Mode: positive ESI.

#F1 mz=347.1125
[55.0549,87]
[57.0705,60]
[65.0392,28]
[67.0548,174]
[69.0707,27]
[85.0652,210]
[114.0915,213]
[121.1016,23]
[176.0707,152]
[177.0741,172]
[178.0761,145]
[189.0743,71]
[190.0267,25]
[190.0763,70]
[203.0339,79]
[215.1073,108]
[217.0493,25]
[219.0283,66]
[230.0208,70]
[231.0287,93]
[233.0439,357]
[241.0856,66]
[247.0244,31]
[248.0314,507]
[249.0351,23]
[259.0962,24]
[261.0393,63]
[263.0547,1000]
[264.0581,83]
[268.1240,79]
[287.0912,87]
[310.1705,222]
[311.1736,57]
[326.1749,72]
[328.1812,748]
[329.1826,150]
Small ions: 114.0915 C6H12NO+, 85.0652 C5H9O+, 67.0548 C5H7+, 57.0705 C4H9+, 55.0549 C4H7+. Observed at 3.1 min.

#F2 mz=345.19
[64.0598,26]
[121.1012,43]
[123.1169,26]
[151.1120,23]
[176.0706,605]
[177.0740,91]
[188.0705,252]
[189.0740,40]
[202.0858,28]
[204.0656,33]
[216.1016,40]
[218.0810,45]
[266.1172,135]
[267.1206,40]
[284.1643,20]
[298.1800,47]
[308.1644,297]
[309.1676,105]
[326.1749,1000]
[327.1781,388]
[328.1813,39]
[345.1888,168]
Ion formula probably C20H26NO4+. The selected precursor is its M+1 isotope peak. Confidence 0.77. Observed at 3.1 min.

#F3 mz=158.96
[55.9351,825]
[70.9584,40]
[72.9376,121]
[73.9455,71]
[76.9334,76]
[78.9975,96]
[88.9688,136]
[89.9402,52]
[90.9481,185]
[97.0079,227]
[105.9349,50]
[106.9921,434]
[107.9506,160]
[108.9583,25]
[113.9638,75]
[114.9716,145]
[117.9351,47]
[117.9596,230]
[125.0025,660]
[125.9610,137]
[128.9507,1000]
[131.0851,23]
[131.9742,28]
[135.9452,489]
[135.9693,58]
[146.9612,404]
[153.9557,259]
Reads as inorganic or metal-containing ion. Confidence 0.80. Observed at 3.2 min.

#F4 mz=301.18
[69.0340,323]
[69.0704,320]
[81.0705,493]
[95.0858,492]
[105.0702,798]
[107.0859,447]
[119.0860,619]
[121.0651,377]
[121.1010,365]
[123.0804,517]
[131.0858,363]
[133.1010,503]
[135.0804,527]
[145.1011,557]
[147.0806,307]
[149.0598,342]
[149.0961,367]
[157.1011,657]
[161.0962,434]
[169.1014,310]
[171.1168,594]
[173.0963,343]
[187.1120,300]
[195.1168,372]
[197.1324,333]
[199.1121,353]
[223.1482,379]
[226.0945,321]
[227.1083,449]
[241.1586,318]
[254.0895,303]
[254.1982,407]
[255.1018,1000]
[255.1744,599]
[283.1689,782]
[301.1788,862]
Small ions: 171.1168 C13H15+, 169.1014 C13H13+, 157.1011 C12H13+, 145.1011 C11H13+, 133.1010 C10H13+, 131.0858 C10H11+, 121.0651 C8H9O+, 119.0860 C9H11+, 107.0859 C8H11+, 105.0702 C8H9+, 95.0858 C7H11+, 81.0705 C6H9+, 69.0704 C5H9+, 69.0340 C4H5O+. Observed at 3.2 min.

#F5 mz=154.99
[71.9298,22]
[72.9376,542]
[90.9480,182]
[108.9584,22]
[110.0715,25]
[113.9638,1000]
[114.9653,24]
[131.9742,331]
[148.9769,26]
Reads as inorganic or metal-containing ion. Confidence 0.80. Observed at 3.2 min.

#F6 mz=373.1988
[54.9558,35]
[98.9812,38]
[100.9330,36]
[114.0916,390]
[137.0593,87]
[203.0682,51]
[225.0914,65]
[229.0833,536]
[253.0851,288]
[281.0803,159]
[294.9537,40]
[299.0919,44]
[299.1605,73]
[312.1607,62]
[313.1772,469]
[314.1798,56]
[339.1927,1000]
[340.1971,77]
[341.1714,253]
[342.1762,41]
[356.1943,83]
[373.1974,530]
Small ions: 114.0916 C6H12NO+. Observed at 3.2 min.

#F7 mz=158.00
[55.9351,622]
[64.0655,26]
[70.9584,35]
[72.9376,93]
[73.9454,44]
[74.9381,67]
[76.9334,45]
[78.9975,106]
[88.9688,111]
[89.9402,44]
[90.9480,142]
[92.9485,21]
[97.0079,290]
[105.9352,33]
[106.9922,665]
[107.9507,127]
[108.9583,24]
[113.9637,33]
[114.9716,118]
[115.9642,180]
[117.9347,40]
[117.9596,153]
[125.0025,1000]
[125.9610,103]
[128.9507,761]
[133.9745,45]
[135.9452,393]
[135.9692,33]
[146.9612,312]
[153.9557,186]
Reads as inorganic or metal-containing ion. Confidence 0.80. Observed at 3.2 min.

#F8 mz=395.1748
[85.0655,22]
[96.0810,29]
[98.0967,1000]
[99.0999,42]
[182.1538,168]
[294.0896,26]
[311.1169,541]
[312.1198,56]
Small ions: 98.0967 C6H12N+. Observed at 3.2 min.

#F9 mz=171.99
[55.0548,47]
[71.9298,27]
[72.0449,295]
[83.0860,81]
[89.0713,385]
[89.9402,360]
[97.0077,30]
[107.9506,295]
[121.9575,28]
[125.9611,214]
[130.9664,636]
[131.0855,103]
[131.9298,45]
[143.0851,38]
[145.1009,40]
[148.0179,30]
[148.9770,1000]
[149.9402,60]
Reads as inorganic or metal-containing ion. Confidence 0.80. Observed at 3.2 min.

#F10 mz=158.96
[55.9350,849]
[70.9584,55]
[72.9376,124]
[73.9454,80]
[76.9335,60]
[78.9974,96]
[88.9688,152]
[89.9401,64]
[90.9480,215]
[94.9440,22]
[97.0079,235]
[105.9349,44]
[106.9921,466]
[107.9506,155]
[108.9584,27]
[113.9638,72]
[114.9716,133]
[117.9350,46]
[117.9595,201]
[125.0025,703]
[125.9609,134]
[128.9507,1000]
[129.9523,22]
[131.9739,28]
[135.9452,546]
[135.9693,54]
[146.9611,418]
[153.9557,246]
Reads as inorganic or metal-containing ion. Confidence 0.80. Observed at 3.2 min.

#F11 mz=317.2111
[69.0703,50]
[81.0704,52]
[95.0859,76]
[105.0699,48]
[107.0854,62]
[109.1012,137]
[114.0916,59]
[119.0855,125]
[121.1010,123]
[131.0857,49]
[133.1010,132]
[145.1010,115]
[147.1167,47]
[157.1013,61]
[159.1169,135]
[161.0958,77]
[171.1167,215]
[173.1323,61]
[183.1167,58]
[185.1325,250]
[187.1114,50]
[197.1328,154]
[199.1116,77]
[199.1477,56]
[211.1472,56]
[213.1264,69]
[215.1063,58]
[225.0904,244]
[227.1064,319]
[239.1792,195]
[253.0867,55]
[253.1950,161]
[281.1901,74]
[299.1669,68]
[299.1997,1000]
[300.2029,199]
Small ions: 173.1323 C13H17+, 171.1167 C13H15+, 159.1169 C12H15+, 157.1013 C12H13+, 145.1010 C11H13+, 133.1010 C10H13+, 119.0855 C9H11+, 114.0916 C6H12NO+, 109.1012 C8H13+, 107.0854 C8H11+, 95.0859 C7H11+, 81.0704 C6H9+. Observed at 3.2 min.

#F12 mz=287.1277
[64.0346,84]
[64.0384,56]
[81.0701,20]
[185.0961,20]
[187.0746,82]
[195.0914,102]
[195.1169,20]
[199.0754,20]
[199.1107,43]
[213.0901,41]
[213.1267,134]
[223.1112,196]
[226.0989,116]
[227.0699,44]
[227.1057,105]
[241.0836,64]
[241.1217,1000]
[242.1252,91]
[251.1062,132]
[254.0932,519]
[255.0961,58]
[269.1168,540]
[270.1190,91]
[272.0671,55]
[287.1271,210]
Unknown. Observed at 3.2 min.

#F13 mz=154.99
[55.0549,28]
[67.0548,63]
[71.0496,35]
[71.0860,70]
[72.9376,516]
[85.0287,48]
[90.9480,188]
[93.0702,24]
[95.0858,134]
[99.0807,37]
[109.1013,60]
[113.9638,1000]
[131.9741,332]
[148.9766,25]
Reads as inorganic or metal-containing ion. Confidence 0.80. Observed at 3.2 min.

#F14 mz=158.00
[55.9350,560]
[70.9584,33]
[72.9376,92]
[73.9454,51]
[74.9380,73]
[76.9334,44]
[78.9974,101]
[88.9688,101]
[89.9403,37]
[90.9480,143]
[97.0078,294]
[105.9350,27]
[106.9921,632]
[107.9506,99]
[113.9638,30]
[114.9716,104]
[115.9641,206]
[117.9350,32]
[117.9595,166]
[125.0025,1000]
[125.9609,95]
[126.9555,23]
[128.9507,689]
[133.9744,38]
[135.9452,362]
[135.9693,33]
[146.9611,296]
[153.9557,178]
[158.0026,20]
Reads as inorganic or metal-containing ion. Confidence 0.80. Observed at 3.3 min.

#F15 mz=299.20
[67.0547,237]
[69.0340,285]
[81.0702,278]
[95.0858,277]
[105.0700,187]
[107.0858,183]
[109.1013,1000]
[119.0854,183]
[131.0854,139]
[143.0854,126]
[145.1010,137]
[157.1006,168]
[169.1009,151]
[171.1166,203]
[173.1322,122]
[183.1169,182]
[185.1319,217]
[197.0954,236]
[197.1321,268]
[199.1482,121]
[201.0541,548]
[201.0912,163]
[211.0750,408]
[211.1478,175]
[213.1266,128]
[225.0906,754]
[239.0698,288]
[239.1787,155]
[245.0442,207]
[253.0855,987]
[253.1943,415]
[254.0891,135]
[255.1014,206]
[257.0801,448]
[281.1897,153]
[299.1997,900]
Small ions: 173.1322 C13H17+, 171.1166 C13H15+, 169.1009 C13H13+, 145.1010 C11H13+, 143.0854 C11H11+, 131.0854 C10H11+, 119.0854 C9H11+, 109.1013 C8H13+, 107.0858 C8H11+, 105.0700 C8H9+, 95.0858 C7H11+, 81.0702 C6H9+, 69.0340 C4H5O+, 67.0547 C5H7+. Observed at 3.3 min.

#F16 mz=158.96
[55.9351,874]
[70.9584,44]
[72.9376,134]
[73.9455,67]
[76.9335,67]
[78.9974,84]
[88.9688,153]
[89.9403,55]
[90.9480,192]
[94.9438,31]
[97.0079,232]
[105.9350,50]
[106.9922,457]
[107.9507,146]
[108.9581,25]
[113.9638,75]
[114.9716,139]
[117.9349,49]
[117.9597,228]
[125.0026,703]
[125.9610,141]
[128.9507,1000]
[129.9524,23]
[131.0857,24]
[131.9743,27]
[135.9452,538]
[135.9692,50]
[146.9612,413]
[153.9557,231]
Reads as inorganic or metal-containing ion. Confidence 0.80. Observed at 3.3 min.

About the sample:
Organism or sample type: Euphorbiaceae
Instrument: Q-Exactive Plus
Preparation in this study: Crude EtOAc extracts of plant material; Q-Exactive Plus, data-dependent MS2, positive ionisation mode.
Extract: ethyl acetate
Material: plant crude extract
Method: Q-Exactive Plus, ddMS2, positive mode
Setting: New Caledonia
Data set: New Caledonian Euphorbiaceae part1
